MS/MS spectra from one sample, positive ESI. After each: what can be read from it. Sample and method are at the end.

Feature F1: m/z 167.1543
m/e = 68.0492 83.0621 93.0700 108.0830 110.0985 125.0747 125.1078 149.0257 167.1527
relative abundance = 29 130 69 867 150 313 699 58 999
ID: Mass differences fit C3H6 to 125.1078. Low-mass fragments fit 125.1078 C7H13N2+, 93.0700 C7H9+. Formula: undetermined. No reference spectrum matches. It comes off at 0.1 min.

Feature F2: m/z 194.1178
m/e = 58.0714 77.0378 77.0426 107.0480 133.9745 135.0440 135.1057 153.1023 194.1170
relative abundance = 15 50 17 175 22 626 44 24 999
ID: Tentatively (4-carboxyphenyl)methyl-trimethylazanium, C[N+](C)(C)Cc1ccc(C(=O)O)cc1 (C11H16NO2, [M]+). This scan alone may not settle the call. It comes off at 0.1 min.
Structure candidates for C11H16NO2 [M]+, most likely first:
  0.53 (4-carboxyphenyl)methyl-trimethylazanium, C[N+](C)(C)Cc1ccc(C(=O)O)cc1
  0.06 (3-carboxyphenyl)methyl-trimethylazanium, C[N+](C)(C)Cc1cccc(C(=O)O)c1
  0.41 none of these
Annotated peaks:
  77.0378 C6H5+
  135.0440 C8H7O2+ (C3H9N lost)
  194.1170 C11H16NO2+ precursor

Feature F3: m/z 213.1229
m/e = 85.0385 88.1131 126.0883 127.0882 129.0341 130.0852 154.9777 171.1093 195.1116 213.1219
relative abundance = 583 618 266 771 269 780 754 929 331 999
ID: Low-mass fragments fit 88.1131 C5H14N+. Formula: undetermined. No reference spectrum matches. It comes off at 0.1 min.

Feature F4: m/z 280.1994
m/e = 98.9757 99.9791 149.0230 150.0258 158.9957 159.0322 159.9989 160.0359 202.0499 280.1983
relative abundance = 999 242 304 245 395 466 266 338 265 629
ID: Formula: undetermined. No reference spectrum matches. It comes off at 0.2 min.

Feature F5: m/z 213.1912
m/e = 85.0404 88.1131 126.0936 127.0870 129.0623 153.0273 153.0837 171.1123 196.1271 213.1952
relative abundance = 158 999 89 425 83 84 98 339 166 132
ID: Formula: undetermined. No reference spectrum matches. It comes off at 0.3 min.

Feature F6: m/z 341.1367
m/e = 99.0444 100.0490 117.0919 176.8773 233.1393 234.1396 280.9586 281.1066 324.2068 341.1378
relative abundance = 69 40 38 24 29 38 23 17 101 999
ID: Low-mass fragments fit 117.0919 C6H13O2+, 99.0444 C5H7O2+. Formula: undetermined. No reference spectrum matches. It comes off at 0.5 min.

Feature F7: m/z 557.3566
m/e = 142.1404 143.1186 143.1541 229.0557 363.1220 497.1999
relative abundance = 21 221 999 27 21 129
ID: Low-mass fragments fit 143.1541 C8H19N2+, 143.1186 C7H15N2O+. Tentative formulas, best first: C32H49N2O6+ 0.17. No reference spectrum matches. It comes off at 0.6 min.

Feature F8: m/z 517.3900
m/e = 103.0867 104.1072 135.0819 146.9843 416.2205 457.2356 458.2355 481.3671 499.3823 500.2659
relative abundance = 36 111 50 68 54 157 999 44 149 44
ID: Mass differences fit H2O to 499.3823. Low-mass fragments fit 104.1072 C5H14NO+. Formula: undetermined. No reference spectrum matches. It comes off at 1.2 min.

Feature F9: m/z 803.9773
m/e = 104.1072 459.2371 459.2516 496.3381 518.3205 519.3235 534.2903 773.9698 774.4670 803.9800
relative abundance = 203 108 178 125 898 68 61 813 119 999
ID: Mass differences fit CH2O to 773.9698. Low-mass fragments fit 104.1072 C5H14NO+. Possible markers: 104.1072 (choline). Formula: undetermined. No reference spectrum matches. It comes off at 1.6 min.

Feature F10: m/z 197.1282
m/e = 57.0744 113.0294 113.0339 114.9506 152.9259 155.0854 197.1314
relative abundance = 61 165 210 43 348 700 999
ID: Low-mass fragments fit 113.0339 C4H5N2O2+. Formula: undetermined. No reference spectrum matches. It comes off at 1.9 min.

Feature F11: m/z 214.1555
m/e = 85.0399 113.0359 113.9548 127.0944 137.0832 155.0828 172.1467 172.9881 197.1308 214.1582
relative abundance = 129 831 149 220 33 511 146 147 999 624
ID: Mass differences fit C3H9N to 155.0828. Low-mass fragments fit 85.0399 C3H5N2O+. Formula: undetermined. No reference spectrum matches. It comes off at 2.0 min.

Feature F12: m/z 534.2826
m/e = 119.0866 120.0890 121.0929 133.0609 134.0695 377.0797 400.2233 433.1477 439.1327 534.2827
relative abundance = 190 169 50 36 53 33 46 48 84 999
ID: Low-mass fragments fit 119.0866 C9H11+. Formula: undetermined. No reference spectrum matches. It comes off at 2.5 min.

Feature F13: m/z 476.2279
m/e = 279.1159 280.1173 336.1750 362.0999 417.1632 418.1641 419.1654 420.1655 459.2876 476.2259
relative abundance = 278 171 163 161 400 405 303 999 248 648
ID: Mass differences fit C4H8 to 420.1655. Formula: undetermined. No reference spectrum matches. It comes off at 4.6 min.

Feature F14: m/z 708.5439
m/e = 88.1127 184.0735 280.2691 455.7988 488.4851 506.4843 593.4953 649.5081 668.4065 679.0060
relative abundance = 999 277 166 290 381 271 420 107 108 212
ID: Low-mass fragments fit 88.1127 C5H14N+. Tentative formulas, best first: C38H80NO6P2+ 0.36. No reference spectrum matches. It comes off at 5.5 min.

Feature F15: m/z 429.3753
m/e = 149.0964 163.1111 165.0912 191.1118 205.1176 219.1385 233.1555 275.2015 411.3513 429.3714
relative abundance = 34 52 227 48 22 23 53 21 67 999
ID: Low-mass fragments fit 149.0964 C10H13O+. Formula: undetermined. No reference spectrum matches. It comes off at 5.7 min.

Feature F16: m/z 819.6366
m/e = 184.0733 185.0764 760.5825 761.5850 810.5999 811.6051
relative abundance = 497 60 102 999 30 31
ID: A weak lead: SM 43:6;O2, C48H87N2O6P, [M+H]+. It comes off at 6.6 min.
Annotated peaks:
  184.0733 C5H15NO4P+
  761.5850 C46H82O6P+ (C2H6N2 lost)

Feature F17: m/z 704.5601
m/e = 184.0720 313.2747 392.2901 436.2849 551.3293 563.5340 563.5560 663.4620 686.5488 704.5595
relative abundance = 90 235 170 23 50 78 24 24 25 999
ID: Ion formula C39H79NO7P+; adduct and structure open. This scan alone may not settle the call. It comes off at 7.6 min.
Annotated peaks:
  313.2747 C19H37O3+
  436.2849 C21H43NO6P+
  686.5488 C39H77NO6P+ (H2O lost)
  704.5595 C39H79NO7P+ precursor

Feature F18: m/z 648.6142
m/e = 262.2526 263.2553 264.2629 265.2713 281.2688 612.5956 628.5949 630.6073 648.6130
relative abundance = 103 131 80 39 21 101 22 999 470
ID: Mass differences fit H2O to 630.6073, 2 H2O to 612.5956. Formula: undetermined. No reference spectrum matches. It comes off at 8.1 min.

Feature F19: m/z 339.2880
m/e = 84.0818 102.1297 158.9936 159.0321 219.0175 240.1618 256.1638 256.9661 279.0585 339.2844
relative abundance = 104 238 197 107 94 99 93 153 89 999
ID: Low-mass fragments fit 84.0818 C5H10N+. Possible markers: 84.0818 (lysine or pipecolate immonium). Formula: undetermined. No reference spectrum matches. It comes off at 8.5 min.

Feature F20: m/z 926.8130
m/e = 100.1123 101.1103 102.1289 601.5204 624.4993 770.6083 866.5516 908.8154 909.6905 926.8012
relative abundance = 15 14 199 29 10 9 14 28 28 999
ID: Tentative composition C59H108NO6+. This scan alone may not settle the call. It comes off at 9.7 min.

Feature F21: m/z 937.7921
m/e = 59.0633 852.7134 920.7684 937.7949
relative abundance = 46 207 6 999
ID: Tentative composition C59H105N2O6+. This ion alone may not settle the call. It comes off at 10.1 min.

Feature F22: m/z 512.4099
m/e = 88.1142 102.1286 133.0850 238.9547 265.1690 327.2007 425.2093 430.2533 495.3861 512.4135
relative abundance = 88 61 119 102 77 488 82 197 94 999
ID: Mass differences fit NH3 to 495.3861. Low-mass fragments fit 102.1286 C6H16N+. Formula: undetermined. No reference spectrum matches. It comes off at 11.4 min.

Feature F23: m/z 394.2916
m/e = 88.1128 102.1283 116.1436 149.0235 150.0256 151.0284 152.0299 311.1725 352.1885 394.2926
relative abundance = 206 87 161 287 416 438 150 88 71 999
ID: Low-mass fragments fit 116.1436 C7H18N+, 102.1283 C6H16N+, 88.1128 C5H14N+. Formula: undetermined. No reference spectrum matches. It comes off at 11.6 min.

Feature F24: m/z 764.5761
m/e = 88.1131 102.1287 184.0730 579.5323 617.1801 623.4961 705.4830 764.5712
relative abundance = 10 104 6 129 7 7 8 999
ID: Low-mass fragments fit 102.1287 C6H16N+, 88.1131 C5H14N+. Formula: undetermined. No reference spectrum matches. It comes off at 12.8 min.

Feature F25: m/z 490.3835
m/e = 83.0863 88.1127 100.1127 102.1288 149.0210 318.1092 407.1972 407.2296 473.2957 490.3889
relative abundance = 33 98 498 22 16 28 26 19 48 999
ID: Low-mass fragments fit 100.1127 C6H14N+, 88.1127 C5H14N+, 83.0863 C6H11+. Formula: undetermined. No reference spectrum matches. It comes off at 13.0 min.

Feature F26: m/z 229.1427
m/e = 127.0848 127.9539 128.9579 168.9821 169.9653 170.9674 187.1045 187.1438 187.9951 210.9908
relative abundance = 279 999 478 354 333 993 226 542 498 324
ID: Tentative composition C12H21O4+. This spectrum alone may not be enough to confirm it. Some main peaks are unassigned, so the spectrum may be mixed. It comes off at 13.3 min.

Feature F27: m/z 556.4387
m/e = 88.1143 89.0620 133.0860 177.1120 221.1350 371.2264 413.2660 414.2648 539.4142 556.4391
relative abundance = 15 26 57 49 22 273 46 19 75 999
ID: [M+NH4]+ of C28H58O9; a weak lead is Octaethylene glycol monododecyl ether, CCCCCCCCCCCCOCCOCCOCCOCCOCCOCCOCCOCCO or something close to it. It comes off at 13.3 min.
Structure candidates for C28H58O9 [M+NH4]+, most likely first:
  0.41 Octaethylene glycol monododecyl ether, CCCCCCCCCCCCOCCOCCOCCOCCOCCOCCOCCOCCO
  0.59 none of these
Annotated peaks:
  133.0860 C6H13O3+
  177.1120 C8H17O4+
  371.2264 C16H35O9+
  539.4142 C28H59O9+ (NH3 lost)
  556.4391 C28H62NO9+ precursor

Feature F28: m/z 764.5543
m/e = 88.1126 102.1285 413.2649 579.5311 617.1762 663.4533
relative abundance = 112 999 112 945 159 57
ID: Low-mass fragments fit 102.1285 C6H16N+, 88.1126 C5H14N+. Formula: undetermined. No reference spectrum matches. It comes off at 17.5 min.

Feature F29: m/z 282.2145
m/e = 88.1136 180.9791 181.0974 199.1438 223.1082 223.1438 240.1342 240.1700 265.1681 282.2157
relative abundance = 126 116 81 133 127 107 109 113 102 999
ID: Formula: undetermined. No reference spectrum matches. It comes off at 17.9 min.

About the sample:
Sample origin: Homo sapiens
Run details: clinical group: healthy control; material: plasma; method: reversed-phase LC-MS, positive mode, QTOF; treatment: peak exercise
Study: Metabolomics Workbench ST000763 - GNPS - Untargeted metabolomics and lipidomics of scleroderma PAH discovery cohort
